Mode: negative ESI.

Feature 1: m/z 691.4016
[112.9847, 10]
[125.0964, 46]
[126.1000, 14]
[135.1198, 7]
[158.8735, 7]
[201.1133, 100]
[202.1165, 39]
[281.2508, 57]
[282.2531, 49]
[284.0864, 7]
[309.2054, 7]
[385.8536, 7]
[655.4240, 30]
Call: The ion is C39H60ClO8-. This ion alone may not settle the call. The spectrum may be mixed. Eluted at 2.2 min. CE 25.

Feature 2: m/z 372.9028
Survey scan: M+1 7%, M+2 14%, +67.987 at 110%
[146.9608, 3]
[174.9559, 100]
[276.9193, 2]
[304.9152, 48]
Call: Likely inorganic or metal-containing ion. Eluted at 2.2 min. CE 25.

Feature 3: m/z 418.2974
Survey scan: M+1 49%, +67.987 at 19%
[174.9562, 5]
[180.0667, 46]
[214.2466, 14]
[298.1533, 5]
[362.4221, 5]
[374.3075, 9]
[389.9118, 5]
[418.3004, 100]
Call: Precursor loses CO2 to 374.3075. Ranked ion formulas (unconfirmed): C25H40NO4-, score 0.63. If right, neutral C25H41NO4, [M-H]-. Under C25H40NO4-: peaks explained: 374.3075 C24H40NO2-, 180.0667 C9H10NO3-. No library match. Eluted at 2.2 min. CE 25.

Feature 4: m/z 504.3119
[78.9581, 2]
[140.0115, 5] (C2H7NO4P-)
[196.0382, 14] (C5H11NO5P-)
[239.2385, 3]
[307.2654, 12] (C20H35O2-)
[375.2303, 2]
[436.2849, 100] (C21H43NO6P-)
Call: Ion C25H47NO7P-, likely [M-H]- of C25H48NO7P; structure open. The spectrum may be mixed. Eluted at 2.2 min. CE 25.

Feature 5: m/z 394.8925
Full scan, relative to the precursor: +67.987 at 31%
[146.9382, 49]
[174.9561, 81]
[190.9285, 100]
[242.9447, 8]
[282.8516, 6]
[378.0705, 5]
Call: Likely inorganic or metal-containing ion. Eluted at 2.3 min. CE 25.

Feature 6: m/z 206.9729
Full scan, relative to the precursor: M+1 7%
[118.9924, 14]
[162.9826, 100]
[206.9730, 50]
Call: Likely inorganic or metal-containing ion. This scan alone may not settle the call. Eluted at 2.3 min. CE 25.

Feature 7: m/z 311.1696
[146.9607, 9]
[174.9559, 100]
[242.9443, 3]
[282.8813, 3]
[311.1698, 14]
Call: Ion formula probably C17H27O3S-. The call may need more than this one scan. Some main peaks are unassigned, so the spectrum may be mixed. The spectrum may be mixed. Eluted at 2.3 min. CE 25.

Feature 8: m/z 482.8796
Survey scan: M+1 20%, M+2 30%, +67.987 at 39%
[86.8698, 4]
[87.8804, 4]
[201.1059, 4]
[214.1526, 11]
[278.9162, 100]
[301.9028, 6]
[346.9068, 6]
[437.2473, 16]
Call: Likely inorganic or metal-containing ion. Eluted at 2.3 min. CE 25.

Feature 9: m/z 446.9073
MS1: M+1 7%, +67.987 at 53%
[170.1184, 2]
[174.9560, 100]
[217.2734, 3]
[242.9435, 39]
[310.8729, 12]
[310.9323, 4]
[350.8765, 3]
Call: Likely inorganic or metal-containing ion. Eluted at 2.3 min. CE 25.

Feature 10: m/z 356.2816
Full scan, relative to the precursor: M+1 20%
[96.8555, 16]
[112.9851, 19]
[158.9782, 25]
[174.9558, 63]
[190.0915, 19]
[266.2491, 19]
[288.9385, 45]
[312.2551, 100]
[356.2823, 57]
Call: Ion formula probably C20H38NO4-. Some main peaks are unassigned, so the spectrum may be mixed. Eluted at 2.3 min. CE 25.

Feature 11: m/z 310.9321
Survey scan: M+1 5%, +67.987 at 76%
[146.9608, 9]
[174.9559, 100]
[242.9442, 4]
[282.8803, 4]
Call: Likely inorganic or metal-containing ion. Eluted at 2.3 min. CE 25.

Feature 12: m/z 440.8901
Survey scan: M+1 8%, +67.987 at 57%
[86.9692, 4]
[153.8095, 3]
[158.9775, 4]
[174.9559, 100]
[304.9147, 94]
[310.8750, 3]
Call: Likely inorganic or metal-containing ion. Eluted at 2.3 min. CE 25.

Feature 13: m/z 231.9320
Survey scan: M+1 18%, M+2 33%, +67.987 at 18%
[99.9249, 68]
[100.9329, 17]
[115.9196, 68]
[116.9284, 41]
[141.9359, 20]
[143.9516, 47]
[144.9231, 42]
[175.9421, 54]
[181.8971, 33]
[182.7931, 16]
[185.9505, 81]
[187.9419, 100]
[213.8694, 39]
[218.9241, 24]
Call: Likely inorganic or metal-containing ion. Eluted at 2.3 min. CE 25.

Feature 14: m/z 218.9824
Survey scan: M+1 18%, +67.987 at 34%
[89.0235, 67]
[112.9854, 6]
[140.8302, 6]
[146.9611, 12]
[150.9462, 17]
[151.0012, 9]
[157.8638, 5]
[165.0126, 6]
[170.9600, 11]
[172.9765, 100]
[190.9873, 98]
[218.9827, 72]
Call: Likely inorganic or metal-containing ion. Eluted at 2.3 min. CE 25.

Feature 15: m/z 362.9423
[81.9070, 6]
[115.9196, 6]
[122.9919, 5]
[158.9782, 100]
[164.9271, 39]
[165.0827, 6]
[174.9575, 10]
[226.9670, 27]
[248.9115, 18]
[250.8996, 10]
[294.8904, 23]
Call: Likely inorganic or metal-containing ion. The spectrum may be mixed. Eluted at 2.3 min. CE 25.

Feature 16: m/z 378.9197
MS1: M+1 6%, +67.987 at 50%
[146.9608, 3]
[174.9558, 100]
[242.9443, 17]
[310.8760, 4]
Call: Likely inorganic or metal-containing ion. Eluted at 2.3 min. CE 25.

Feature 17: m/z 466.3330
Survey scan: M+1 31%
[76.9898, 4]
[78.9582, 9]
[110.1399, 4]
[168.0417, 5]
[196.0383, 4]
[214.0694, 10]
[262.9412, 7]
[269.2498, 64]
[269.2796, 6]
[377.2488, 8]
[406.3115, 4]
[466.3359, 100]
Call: Ranked ion formulas (unconfirmed): C23H49NO6P-, score 0.16. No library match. Eluted at 2.3 min. CE 25.

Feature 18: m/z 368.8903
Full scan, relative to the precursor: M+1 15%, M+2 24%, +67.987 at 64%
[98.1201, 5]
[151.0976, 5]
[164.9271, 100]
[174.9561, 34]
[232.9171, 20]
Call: Likely inorganic or metal-containing ion. Eluted at 2.3 min. CE 25.

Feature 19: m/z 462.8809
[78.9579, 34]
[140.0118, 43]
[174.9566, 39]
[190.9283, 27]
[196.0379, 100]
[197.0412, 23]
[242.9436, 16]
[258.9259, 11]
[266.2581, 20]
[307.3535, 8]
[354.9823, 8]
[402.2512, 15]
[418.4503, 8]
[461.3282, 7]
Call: Likely inorganic or metal-containing ion. This scan alone may not settle the call. The spectrum may be mixed. Eluted at 2.3 min. CE 25.

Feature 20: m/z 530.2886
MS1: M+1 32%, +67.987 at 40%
[140.0118, 5]
[174.9567, 4]
[190.9281, 2]
[196.0381, 14]
[242.9450, 2]
[265.2552, 4]
[401.2481, 3]
[433.1152, 2]
[462.3011, 100] (C23H45NO6P-)
Call: A weak lead: LPE O-18:2, C23H46NO6P, [M-H+HCOONa]-. This ion alone may not settle the call. Eluted at 2.3 min. CE 25.

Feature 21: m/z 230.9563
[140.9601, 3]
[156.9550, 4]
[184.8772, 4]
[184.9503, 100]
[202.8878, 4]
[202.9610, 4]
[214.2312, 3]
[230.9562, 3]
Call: Likely inorganic or metal-containing ion. Eluted at 2.3 min. CE 25.

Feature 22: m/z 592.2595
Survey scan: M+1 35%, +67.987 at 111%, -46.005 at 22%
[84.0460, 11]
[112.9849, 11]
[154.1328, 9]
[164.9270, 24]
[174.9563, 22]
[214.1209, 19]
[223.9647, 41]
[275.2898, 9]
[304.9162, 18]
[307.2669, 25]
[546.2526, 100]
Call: Precursor loses CH2O2 to 546.2526. Formula: undetermined. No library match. Eluted at 2.4 min. CE 25.

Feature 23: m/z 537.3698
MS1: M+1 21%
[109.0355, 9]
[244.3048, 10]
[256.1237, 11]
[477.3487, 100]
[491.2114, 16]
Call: Precursor loses C2H4O2 to 477.3487. Ranked ion formulas (unconfirmed): C26H54N2O7P-, score 0.35. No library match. Eluted at 2.4 min. CE 25.

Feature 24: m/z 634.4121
[112.9853, 4]
[171.1025, 100] (C9H15O3-)
[183.9669, 2]
[255.2336, 42] (C16H31O2-)
[278.9127, 3]
[294.8858, 3]
[480.3094, 5]
[489.4314, 3]
[520.2393, 8]
[634.4090, 13] (C32H61NO9P- precursor)
Call: Ion C32H61NO9P-, likely [M-H]- of C32H62NO9P; structure open. Likely class: Glycerophospholipids. This scan alone may not settle the call. The spectrum may be mixed. Eluted at 2.4 min. CE 25.
Structure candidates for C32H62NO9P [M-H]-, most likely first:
- CCCCCCCCCCCCCCCC(=O)OCC(COP(=O)(O)OCCN(C)C)OC(=O)CCCCCCCC=O (0.13)
- something else (0.87)

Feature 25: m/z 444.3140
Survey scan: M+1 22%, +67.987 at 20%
[97.8809, 14]
[180.0673, 73] (C9H10NO3-)
[265.7519, 16]
[284.7700, 16]
[444.3126, 100] (C27H42NO4- precursor)
Call: Ion formula probably C27H42NO4-. Eluted at 2.4 min. CE 25.

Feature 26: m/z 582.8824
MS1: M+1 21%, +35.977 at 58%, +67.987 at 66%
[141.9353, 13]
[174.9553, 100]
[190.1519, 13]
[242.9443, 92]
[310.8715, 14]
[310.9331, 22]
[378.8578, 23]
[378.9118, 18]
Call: Likely inorganic or metal-containing ion. Eluted at 2.4 min. CE 25.

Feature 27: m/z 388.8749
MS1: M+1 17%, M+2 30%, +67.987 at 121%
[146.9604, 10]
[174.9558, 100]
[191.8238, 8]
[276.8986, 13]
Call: Likely inorganic or metal-containing ion. Eluted at 2.4 min. CE 25.

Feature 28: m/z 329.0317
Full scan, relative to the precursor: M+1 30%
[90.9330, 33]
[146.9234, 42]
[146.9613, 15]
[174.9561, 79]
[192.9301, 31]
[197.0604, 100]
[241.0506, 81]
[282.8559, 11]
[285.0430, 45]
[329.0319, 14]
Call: Ion formula probably C16H9O8-. The call may need more than this one scan. Eluted at 2.4 min. CE 25.

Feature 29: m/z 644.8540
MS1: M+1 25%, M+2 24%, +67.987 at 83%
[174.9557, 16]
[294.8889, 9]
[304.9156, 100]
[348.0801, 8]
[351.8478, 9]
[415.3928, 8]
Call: Likely inorganic or metal-containing ion. This scan alone may not settle the call. Eluted at 2.4 min. CE 25.

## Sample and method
Organism or sample type: Homo sapiens
Instrument: ABI Sciex 6600 TripleTOF
Strain: PLC/PRF/5 (PLC) hepatocellular carcinoma cell line
Material: Cultured cells
Genotype: circLARP2 knockout
This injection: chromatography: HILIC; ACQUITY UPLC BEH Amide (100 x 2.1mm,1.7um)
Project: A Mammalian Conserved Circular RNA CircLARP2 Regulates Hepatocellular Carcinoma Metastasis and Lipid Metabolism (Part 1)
